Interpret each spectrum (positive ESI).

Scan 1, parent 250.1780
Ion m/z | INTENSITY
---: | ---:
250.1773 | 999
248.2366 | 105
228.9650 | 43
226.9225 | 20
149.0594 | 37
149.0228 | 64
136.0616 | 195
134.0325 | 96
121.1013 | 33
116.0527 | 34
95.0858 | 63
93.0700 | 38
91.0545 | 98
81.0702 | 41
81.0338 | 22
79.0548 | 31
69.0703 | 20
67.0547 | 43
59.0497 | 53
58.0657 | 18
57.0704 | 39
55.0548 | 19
The ion is C13H25NNaO2+. This ion alone may not settle the call. Eluted at 161 s.

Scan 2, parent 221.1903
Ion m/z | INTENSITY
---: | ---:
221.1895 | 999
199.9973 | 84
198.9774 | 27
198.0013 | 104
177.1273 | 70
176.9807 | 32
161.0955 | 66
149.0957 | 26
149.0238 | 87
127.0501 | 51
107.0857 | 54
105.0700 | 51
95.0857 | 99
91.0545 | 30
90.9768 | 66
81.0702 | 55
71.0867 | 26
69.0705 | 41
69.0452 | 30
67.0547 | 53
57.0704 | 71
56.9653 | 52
The ion is C15H25O+. Eluted at 152 s.

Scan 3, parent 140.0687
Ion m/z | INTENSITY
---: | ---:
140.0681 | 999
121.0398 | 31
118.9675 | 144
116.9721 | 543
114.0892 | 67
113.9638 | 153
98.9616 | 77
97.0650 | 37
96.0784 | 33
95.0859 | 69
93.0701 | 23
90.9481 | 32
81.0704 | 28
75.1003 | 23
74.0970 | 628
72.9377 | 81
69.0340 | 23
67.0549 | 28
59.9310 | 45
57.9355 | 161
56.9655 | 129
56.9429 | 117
Best ion formula, uncertain: C5H11NNaO2+. This spectrum alone may not be enough to confirm it. Some main peaks are unassigned, so the spectrum may be mixed. Eluted at 156 s.

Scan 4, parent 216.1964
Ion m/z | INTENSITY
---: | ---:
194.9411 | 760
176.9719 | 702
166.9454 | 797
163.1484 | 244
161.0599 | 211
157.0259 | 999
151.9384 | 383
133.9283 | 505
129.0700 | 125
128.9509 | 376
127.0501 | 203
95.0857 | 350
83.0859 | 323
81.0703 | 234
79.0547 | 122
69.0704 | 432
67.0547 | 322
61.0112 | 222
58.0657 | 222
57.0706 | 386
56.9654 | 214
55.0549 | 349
Best ion formula, uncertain: C12H26NO2+. Some main peaks are unassigned, so the spectrum may be mixed. Eluted at 155 s.

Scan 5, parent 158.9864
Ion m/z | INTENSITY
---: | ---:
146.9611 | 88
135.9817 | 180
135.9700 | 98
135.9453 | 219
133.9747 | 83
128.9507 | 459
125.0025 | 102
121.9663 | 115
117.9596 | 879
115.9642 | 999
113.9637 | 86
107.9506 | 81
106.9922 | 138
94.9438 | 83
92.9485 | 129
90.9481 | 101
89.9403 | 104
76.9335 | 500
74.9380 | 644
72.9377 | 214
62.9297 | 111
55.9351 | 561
Likely inorganic or metal-containing ion. (p = 0.80). Eluted at 154 s.

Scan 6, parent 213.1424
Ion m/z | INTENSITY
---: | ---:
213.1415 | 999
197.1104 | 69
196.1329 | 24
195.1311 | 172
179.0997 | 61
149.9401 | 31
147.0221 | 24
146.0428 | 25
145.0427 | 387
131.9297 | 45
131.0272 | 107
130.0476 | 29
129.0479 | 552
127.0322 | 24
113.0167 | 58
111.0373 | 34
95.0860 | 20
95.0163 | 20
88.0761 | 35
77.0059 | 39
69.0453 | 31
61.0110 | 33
Neutral losses: H2O to 195.1311. Fragments with one fitting formula: 69.0453 C3H5N2+. Eluted at 148 s.

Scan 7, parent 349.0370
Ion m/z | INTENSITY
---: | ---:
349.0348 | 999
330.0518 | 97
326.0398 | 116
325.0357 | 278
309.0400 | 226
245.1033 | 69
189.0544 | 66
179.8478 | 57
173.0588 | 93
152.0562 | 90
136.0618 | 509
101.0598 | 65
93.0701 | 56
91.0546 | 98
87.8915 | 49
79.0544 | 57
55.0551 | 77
Fragments with one fitting formula: 136.0618 C5H6N5+, 101.0598 C5H9O2+, 93.0701 C7H9+, 91.0546 C7H7+, 79.0544 C6H7+. Eluted at 151 s.

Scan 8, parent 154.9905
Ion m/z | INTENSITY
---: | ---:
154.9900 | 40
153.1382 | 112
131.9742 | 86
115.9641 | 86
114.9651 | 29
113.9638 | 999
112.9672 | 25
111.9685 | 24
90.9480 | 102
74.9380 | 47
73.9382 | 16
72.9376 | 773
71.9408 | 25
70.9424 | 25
Likely inorganic or metal-containing ion. (p = 0.80). Eluted at 153 s.

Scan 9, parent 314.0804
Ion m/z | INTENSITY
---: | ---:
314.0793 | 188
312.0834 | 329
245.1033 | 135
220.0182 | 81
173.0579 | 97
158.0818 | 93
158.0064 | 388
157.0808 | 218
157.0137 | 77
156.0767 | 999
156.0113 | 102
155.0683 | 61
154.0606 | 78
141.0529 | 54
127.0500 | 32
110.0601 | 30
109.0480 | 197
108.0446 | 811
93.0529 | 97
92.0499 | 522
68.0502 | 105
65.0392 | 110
Fragments with one fitting formula: 157.0137 C6H5O5+, 156.0767 C6H10N3O2+, 108.0446 C6H6NO+, 92.0499 C6H6N+, 68.0502 C4H6N+, 65.0392 C5H5+. Formula candidates: C12H16N3O5S+ (71% of fragment height). Eluted at 151 s.

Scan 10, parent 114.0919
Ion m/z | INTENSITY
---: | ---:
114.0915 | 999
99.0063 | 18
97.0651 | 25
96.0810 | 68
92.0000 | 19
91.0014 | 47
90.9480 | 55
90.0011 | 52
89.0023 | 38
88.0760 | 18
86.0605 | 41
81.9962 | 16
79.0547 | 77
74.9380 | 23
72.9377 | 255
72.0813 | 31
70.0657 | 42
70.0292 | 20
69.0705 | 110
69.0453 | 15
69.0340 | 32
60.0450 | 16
Best ion formula, uncertain: C6H12NO+. Eluted at 156 s.

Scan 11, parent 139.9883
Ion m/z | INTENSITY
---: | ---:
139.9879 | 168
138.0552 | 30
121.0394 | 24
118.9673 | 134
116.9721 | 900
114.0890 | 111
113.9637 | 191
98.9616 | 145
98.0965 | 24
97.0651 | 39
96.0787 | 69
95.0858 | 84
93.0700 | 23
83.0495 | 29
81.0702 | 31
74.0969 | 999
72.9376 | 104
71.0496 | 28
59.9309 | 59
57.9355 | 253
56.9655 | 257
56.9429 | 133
Likely inorganic or metal-containing ion. A better scan would help confirm this. (p = 0.78). Eluted at 156 s.

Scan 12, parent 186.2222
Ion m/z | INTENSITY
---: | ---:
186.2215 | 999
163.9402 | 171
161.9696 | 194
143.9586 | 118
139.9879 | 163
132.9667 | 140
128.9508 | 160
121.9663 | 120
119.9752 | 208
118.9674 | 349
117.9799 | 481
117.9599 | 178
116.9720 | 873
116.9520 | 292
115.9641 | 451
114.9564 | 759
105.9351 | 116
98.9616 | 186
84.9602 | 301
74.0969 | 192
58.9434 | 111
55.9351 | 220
Best ion formula, uncertain: C12H28N+. A better scan would help confirm this. Some main peaks are unassigned, so the spectrum may be mixed. Eluted at 153 s.

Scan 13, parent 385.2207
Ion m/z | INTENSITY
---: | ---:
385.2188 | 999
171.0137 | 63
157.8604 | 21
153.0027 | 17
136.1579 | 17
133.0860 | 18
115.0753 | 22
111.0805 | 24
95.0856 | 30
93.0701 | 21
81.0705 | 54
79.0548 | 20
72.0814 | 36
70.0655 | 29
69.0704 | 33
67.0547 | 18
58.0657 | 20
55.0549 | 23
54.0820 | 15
Fragments with one fitting formula: 133.0860 C6H13O3+, 115.0753 C6H11O2+, 111.0805 C7H11O+, 95.0856 C7H11+, 93.0701 C7H9+, 81.0705 C6H9+, 79.0548 C6H7+, 72.0814 C4H10N+, 70.0655 C4H8N+, 69.0704 C5H9+, 67.0547 C5H7+, 58.0657 C3H8N+, 55.0549 C4H7+. Eluted at 150 s.

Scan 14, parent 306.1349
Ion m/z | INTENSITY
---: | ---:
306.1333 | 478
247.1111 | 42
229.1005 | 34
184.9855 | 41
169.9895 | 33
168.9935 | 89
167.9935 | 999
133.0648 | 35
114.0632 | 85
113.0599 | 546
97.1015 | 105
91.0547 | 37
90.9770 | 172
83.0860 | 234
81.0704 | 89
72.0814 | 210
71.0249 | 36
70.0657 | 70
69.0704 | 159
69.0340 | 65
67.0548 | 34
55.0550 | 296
Fragments with one fitting formula: 113.0599 C6H9O2+, 97.1015 C7H13+, 83.0860 C6H11+, 81.0704 C6H9+, 72.0814 C4H10N+, 70.0657 C4H8N+, 69.0704 C5H9+, 69.0340 C4H5O+, 55.0550 C4H7+. Formula candidates: C16H20NO5+ (75% of fragment height). Eluted at 159 s.

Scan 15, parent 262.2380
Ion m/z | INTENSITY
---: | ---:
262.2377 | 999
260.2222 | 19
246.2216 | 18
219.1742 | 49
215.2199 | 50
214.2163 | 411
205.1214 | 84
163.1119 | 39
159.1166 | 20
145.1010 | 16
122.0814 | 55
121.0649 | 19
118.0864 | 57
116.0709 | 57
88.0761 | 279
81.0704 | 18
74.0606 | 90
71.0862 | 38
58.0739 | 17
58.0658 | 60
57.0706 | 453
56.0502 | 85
Formula candidates: C14H32NO3+ (75% of fragment height). Assuming C14H32NO3+: fragments: 214.2163 C13H28NO+, 122.0814 C4H12NO3+, 118.0864 C5H12NO2+, 116.0709 C5H10NO2+, 88.0761 C4H10NO+, 81.0704 C6H9+, 74.0606 C3H8NO+, 71.0862 C5H11+, 58.0658 C3H8N+, 57.0706 C4H9+, 56.0502 C3H6N+. Eluted at 157 s.

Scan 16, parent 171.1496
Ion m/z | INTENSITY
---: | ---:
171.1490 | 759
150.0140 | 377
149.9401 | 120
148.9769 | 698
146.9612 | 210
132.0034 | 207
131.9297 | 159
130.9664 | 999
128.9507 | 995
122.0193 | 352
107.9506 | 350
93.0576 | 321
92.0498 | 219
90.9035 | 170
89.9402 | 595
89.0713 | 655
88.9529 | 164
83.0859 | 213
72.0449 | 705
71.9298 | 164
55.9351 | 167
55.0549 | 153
Best ion formula, uncertain: C9H19N2O+. A better scan would help confirm this. Some main peaks are unassigned, so the spectrum may be mixed. Eluted at 153 s.

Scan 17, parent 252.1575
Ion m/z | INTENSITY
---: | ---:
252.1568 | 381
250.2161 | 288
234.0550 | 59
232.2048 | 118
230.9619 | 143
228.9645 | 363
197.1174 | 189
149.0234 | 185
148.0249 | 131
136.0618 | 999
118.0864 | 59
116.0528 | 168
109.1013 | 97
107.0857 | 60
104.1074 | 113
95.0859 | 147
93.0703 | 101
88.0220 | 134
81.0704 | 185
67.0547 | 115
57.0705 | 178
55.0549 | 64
The ion is C12H23NNaO3+. This ion alone may not settle the call. Some main peaks are unassigned, so the spectrum may be mixed. Eluted at 154 s.

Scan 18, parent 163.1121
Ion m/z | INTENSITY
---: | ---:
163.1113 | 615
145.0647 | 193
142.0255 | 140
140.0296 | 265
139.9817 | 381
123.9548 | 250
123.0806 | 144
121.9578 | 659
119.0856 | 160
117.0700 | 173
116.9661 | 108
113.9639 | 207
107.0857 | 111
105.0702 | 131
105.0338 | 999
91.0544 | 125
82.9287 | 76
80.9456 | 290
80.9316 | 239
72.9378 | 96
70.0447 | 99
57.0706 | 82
Best ion formula, uncertain: C11H15O+. Eluted at 160 s.

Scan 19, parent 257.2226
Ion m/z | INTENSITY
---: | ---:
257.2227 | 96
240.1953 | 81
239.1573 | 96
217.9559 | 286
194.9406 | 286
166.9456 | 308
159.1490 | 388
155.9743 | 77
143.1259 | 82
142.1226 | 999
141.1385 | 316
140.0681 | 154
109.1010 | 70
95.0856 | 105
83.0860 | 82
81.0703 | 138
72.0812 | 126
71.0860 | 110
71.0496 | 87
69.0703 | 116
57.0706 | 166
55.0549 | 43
Best ion formula, uncertain: C14H29N2O2+. This spectrum alone may not be enough to confirm it. (p = 0.57). Eluted at 161 s.
Chance of each structure for C14H28N2O2 [M+H]+: N-[2-(hexanoylamino)ethyl]hexanamide, CCCCCC(=O)NCCNC(=O)CCCCC, p=0.22; something else, p=0.78
Assigned peaks: 55.0549: C4H7+; 57.0706: C4H9+; 69.0703: C5H9+; 71.0496: C4H7O+; 71.0860: C5H11+; 72.0812: C4H10N+; 81.0703: C6H9+; 83.0860: C6H11+; 95.0856: C7H11+; 109.1010: C8H13+; 141.1385: C8H17N2+; 142.1226: C8H16NO+; 159.1490: C8H19N2O+; 240.1953: C14H26NO2+; 257.2227: C14H29N2O2+ (precursor)

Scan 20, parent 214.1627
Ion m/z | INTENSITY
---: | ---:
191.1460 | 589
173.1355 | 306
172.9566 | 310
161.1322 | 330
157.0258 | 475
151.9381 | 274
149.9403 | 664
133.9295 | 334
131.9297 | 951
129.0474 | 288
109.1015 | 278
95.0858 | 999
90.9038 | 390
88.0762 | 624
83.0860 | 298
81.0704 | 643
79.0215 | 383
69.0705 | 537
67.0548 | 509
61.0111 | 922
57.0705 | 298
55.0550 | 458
Best ion formula, uncertain: C12H24NS+. This spectrum alone may not be enough to confirm it. Eluted at 158 s.

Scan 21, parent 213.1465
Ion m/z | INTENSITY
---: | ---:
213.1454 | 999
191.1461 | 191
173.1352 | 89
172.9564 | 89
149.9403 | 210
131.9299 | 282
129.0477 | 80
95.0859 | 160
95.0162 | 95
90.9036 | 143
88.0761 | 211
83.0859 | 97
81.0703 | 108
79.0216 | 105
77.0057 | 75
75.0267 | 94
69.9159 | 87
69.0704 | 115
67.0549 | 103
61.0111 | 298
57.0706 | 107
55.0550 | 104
Fragments with one fitting formula: 57.0706 C4H9+. Eluted at 159 s.

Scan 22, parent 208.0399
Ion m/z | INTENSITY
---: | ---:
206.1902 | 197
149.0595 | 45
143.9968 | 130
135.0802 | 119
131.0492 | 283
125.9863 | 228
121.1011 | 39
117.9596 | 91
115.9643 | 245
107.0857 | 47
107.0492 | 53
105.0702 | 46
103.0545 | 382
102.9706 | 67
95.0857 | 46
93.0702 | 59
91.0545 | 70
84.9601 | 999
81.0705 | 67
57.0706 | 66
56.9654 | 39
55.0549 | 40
Fragments with one fitting formula: 57.0706 C4H9+. Eluted at 151 s.

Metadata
Mass spectrometer: Q Exactive Plus
Method: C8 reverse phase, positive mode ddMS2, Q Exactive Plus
Run type: blank
Study: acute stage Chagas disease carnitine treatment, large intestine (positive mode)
